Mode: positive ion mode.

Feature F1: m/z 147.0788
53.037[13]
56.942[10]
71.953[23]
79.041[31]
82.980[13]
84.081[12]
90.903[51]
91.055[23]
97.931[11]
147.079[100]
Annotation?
Fragments with one fitting formula: 91.055 C7H7+, 84.081 C5H10N+. No formula scored well. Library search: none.

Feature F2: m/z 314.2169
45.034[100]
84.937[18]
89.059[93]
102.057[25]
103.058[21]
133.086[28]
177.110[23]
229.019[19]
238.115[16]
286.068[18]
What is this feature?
Ion formula probably C13H32NO7+. This spectrum alone may not be enough to confirm it.

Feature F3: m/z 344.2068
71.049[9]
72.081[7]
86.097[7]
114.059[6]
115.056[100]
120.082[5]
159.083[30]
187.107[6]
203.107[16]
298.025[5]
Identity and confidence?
Fragments with one fitting formula: 86.097 C5H12N+, 72.081 C4H10N+. No formula scored well. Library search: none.

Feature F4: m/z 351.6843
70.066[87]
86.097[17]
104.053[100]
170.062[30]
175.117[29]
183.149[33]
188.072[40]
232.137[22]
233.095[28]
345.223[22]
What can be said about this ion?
Fragments with one fitting formula: 86.097 C5H12N+, 70.066 C4H8N+. No formula scored well. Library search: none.

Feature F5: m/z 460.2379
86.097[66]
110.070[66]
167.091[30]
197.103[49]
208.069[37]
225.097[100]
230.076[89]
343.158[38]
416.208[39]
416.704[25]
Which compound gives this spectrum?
Fragments with one fitting formula: 86.097 C5H12N+. No formula scored well. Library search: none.

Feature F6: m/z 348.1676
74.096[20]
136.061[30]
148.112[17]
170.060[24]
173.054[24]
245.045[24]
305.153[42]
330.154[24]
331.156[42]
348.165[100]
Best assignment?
Fragments with one fitting formula: 173.054 C6H9N2O4+, 148.112 C10H14N+, 74.096 C4H12N+. No formula scored well. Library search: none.

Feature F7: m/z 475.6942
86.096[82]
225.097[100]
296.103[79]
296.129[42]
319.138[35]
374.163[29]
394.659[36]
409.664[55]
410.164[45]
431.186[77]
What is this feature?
Fragments with one fitting formula: 86.096 C5H12N+. No formula scored well. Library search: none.

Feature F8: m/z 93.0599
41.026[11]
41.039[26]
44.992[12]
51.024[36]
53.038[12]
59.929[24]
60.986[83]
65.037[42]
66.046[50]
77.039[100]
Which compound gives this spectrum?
Fragments with one fitting formula: 51.024 C4H3+. No formula scored well. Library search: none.

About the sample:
Species: Homo sapiens
Acquired on: 6545 Q-TOF LC/MS
Study: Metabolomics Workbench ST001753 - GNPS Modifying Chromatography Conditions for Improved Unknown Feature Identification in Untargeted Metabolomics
Keywords: GNPS
